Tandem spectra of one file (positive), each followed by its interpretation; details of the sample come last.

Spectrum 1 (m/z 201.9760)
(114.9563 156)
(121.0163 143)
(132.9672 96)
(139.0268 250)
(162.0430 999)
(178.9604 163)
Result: Likely inorganic or metal-containing ion. A better scan would help confirm this. It comes off at 6.5 min.

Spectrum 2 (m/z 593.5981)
(309.3266 288) <C20H41N2+>
(310.3095 999) <C20H40NO+>
(311.3128 187)
(327.3379 158) <C20H43N2O+>
(328.3404 40)
(593.5939 34) <precursor>
Result: Likely CCCCCCCCCCCCCCCCCC(=O)NCCNC(=O)CCCCCCCCCCCCCCCCC or a close isomer (C38H76N2O2, [M+H]+). Class: Fatty Acyls. It comes off at 6.5 min.
Possible structures for C38H76N2O2 [M+H]+ (probability): CCCCCCCCCCCCCCCCCC(=O)NCCNC(=O)CCCCCCCCCCCCCCCCC 0.75; something else 0.25

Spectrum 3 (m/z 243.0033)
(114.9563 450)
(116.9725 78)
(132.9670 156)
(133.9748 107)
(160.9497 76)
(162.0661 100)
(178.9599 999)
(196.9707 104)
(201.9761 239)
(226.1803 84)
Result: Likely inorganic or metal-containing ion. It comes off at 6.5 min.

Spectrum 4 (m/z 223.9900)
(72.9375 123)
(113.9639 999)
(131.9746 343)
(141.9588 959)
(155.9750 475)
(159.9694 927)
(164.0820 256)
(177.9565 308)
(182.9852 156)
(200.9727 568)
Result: Likely inorganic or metal-containing ion. It comes off at 6.6 min.

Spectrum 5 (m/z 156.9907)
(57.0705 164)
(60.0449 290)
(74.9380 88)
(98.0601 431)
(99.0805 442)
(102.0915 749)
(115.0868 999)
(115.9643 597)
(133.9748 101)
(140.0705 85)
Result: Likely inorganic or metal-containing ion. A better scan would help confirm this. It comes off at 6.6 min.

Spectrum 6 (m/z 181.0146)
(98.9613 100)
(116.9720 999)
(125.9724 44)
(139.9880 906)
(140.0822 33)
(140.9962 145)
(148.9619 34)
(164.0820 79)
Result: Likely inorganic or metal-containing ion. It comes off at 6.6 min.

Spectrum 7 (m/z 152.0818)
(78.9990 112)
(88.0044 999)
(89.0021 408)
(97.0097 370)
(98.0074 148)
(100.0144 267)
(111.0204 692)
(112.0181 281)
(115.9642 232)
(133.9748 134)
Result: Tentative composition C7H10N3O+. A better scan would help confirm this. Much of the strong signal is not assigned to this ion. It comes off at 6.6 min.

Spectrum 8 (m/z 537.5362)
(281.2949 340) <C18H37N2+>
(282.2785 999) <C18H36NO+>
(283.2823 174)
(299.0604 36)
(299.3055 228) <C18H39N2O+>
(300.3105 45)
(537.5338 74) <precursor>
Result: Tentatively N-[2-(hexadecanoylamino)ethyl]hexadecanamide, CCCCCCCCCCCCCCCC(=O)NCCNC(=O)CCCCCCCCCCCCCCC or a related isomer (C34H68N2O2, [M+H]+). Class: Fatty Acyls. It comes off at 6.6 min.
Possible structures for C34H68N2O2 [M+H]+ (probability): N-[2-(hexadecanoylamino)ethyl]hexadecanamide, CCCCCCCCCCCCCCCC(=O)NCCNC(=O)CCCCCCCCCCCCCCC 0.68; something else 0.32

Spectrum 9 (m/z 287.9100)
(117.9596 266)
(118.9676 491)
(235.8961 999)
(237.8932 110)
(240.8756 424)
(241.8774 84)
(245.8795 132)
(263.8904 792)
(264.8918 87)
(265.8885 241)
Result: Likely inorganic or metal-containing ion. It comes off at 6.6 min.

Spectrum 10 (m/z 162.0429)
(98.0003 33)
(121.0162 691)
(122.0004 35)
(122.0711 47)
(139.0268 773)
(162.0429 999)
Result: Probably not a sample metabolite as such: calcium adduct ion, CaC2H10N4O2+. It comes off at 6.6 min.

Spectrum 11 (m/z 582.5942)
(281.2942 386) <C18H37N2+>
(282.2780 999) <C18H36NO+>
(283.2816 202)
(299.3062 301) <C18H39N2O+>
(300.3092 48)
(310.1151 34)
(333.1154 37)
(536.5297 33)
(537.5369 265) <C34H69N2O2+ (loss of C2H7N)>
(538.5370 39)
Result: Likely N-[2-(hexadecanoylamino)ethyl]octadecanamide, CCCCCCCCCCCCCCCCCC(=O)NCCNC(=O)CCCCCCCCCCCCCCC or a close isomer (C36H72N2O2, [M+NH4]+). It comes off at 6.6 min.
Possible structures for C36H72N2O2 [M+NH4]+ (probability): N-[2-(hexadecanoylamino)ethyl]octadecanamide, CCCCCCCCCCCCCCCCCC(=O)NCCNC(=O)CCCCCCCCCCCCCCC 0.71; something else 0.29

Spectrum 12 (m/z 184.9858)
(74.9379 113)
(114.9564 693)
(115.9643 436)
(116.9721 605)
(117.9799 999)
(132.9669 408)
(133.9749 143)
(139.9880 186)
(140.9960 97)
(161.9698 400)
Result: Likely inorganic or metal-containing ion. It comes off at 6.6 min.

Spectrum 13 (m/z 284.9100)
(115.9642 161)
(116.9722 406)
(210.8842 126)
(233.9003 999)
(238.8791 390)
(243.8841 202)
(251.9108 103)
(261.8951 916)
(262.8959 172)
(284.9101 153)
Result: Likely inorganic or metal-containing ion. It comes off at 6.6 min.

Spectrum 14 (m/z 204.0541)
(121.0163 96) <C4H6KN2+ (loss of C4H5NO)>
(139.0269 174) <C4H8KN2O+ (loss of C4H3N)>
(162.0430 999) <C6H9KN3+ (loss of C2H2O)>
(162.1027 43)
(163.0484 46)
(163.0982 69)
Result: Likely formula C8H11N3O ([M+K]+, ion C8H11KN3O+). Another ion of the same compound would help confirm this. It comes off at 6.7 min.

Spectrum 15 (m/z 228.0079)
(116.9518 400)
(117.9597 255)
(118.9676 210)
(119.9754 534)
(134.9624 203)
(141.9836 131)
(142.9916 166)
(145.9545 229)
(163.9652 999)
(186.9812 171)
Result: Likely inorganic or metal-containing ion. It comes off at 6.7 min.

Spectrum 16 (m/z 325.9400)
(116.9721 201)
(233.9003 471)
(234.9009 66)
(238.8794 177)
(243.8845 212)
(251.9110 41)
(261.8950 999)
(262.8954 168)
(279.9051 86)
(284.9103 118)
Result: Likely inorganic or metal-containing ion. It comes off at 6.7 min.

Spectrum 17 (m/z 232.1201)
(83.0606 476) <C4H7N2+ (loss of C7H7N3O)>
(104.0085 94)
(107.0606 169) <C6H7N2+ (loss of C5H7N3O)>
(130.0251 124)
(148.0871 264) <C8H10N3+ (loss of C3H4N2O)>
(150.0665 999) <C7H8N3O+ (loss of C4H6N2)>
(151.0703 87)
(167.9625 116)
(190.0967 94) <C10H12N3O+ (loss of CH2N2)>
(232.1209 489) <precursor>
Result: Likely formula C11H13N5O ([M+H]+, ion C11H14N5O+). It comes off at 6.7 min.

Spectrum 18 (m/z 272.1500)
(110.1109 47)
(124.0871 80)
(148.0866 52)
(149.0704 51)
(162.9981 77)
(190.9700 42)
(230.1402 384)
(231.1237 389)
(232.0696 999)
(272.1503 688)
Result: Losses from the precursor: C2H2O to 230.1402. It comes off at 6.7 min.

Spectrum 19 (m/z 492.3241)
(57.0705 127) <C4H9+>
(251.0468 404) <C12H12O4P+>
(307.1087 616) <C16H20O4P+ (loss of C12H27N)>
(308.1120 119)
(363.1725 999) <C20H28O4P+ (loss of C8H19N)>
(363.2176 43)
(364.1761 227)
(419.2358 451) <C24H36O4P+ (loss of C4H11N)>
(420.2353 142)
(475.2983 192) <C28H44O4P+ (loss of NH3)>
Result: [M+NH4]+ of C28H43O4P; best candidate, uncertain: bis(2,4-ditert-butylphenyl) hydrogen phosphate, CC(C)(C)c1ccc(OP(=O)(O)Oc2ccc(C(C)(C)C)cc2C(C)(C)C)c(C(C)(C)C)c1. Class: Organic phosphoric acids and derivatives. It comes off at 6.7 min.
Possible structures for C28H43O4P [M+NH4]+ (probability): bis(2,4-ditert-butylphenyl) hydrogen phosphate, CC(C)(C)c1ccc(OP(=O)(O)Oc2ccc(C(C)(C)C)cc2C(C)(C)C)c(C(C)(C)C)c1 0.64; bis(2,6-ditert-butylphenyl) hydrogen phosphate, CC(C)(C)c1cccc(C(C)(C)C)c1OP(=O)(O)Oc1c(C(C)(C)C)cccc1C(C)(C)C 0.04; bis(3,5-ditert-butylphenyl) hydrogen phosphate, CC(C)(C)c1cc(OP(=O)(O)Oc2cc(C(C)(C)C)cc(C(C)(C)C)c2)cc(C(C)(C)C)c1 0.03; something else 0.29

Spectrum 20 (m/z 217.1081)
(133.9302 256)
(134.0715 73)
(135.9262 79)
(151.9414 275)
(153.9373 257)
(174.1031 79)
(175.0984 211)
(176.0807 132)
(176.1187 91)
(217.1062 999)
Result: Losses from the precursor: C2H2O to 175.0984, HNCO to 174.1031. It comes off at 6.7 min.

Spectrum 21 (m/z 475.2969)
(57.0705 193) <C4H9+>
(93.0043 44)
(103.0388 45)
(251.0472 761) <C12H12O4P+>
(253.3207 50)
(307.1089 802) <C16H20O4P+ (loss of C12H24)>
(308.1112 62)
(363.1720 999) <C20H28O4P+ (loss of C8H16)>
(364.1767 268)
(419.2353 227) <C24H36O4P+ (loss of C4H8)>
Result: Likely formula C28H43O4P ([M+H]+, ion C28H44O4P+). Class: Organic phosphoric acids and derivatives. It comes off at 6.7 min.
Possible structures for C28H43O4P [M+H]+ (probability): bis(2,4-ditert-butylphenyl) hydrogen phosphate, CC(C)(C)c1ccc(OP(=O)(O)Oc2ccc(C(C)(C)C)cc2C(C)(C)C)c(C(C)(C)C)c1 0.30; bis(2,6-ditert-butylphenyl) hydrogen phosphate, CC(C)(C)c1cccc(C(C)(C)C)c1OP(=O)(O)Oc1c(C(C)(C)C)cccc1C(C)(C)C 0.07; CC(C)(C)CC(C)(C)c1ccc(OP(=O)(O)Oc2ccc(C(C)(C)CC(C)(C)C)cc2)cc1 0.04; bis(3,5-ditert-butylphenyl) hydrogen phosphate, CC(C)(C)c1cc(OP(=O)(O)Oc2cc(C(C)(C)C)cc(C(C)(C)C)c2)cc(C(C)(C)C)c1 0.03; something else 0.56

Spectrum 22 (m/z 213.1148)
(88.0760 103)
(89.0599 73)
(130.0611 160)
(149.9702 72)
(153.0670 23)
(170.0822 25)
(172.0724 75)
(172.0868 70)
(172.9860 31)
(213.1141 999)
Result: Not annotated. It comes off at 6.7 min.

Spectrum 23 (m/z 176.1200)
(62.9822 66)
(107.9669 281)
(133.0763 125) <C8H9N2+ (loss of C2H5N)>
(134.0715 328) <C7H8N3+ (loss of C3H6)>
(135.0321 117)
(135.0671 66)
(135.0921 250) <C8H11N2+ (loss of C2H3N)>
(136.0871 270) <C7H10N3+ (loss of C3H4)>
(158.0715 174)
(176.1186 999) <precursor>
Result: Tentative composition C10H14N3+. It comes off at 6.8 min.

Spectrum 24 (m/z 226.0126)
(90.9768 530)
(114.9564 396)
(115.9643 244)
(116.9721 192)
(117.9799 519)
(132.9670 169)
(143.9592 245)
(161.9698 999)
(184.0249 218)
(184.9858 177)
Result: Likely inorganic or metal-containing ion. It comes off at 6.8 min.

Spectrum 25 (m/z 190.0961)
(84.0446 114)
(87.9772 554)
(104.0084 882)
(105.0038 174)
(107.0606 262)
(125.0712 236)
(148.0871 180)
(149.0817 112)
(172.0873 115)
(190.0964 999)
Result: Unknown. It comes off at 6.8 min.

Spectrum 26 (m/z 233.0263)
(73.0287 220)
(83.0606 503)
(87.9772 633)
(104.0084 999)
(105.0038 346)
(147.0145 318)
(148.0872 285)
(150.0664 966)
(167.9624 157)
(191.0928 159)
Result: No confident match or formula. It comes off at 6.9 min.

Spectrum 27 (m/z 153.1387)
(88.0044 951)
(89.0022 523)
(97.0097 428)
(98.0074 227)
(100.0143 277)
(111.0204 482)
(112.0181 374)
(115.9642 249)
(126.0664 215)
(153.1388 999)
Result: Tentative composition C9H17N2+. Another ion of the same compound would help confirm this. Much of the strong signal is not assigned to this ion. It comes off at 6.9 min.

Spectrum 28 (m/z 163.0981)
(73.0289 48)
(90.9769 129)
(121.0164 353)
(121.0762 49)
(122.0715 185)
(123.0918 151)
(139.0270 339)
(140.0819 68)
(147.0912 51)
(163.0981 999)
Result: Tentative composition C8H11N4+. This spectrum alone may not be enough to confirm it. It comes off at 6.9 min.

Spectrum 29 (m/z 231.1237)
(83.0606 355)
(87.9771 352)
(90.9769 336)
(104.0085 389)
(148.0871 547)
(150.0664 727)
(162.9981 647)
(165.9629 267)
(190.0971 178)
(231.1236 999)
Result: Tentative composition C12H15N4O+. This spectrum alone may not be enough to confirm it. It comes off at 6.9 min.

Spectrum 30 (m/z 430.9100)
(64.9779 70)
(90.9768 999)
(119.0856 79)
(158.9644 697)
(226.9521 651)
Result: Likely inorganic or metal-containing ion. It comes off at 6.9 min.

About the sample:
Acquired on: Q Exactive
Run details: run type: blank
Study: ONR RatStudy
Accession: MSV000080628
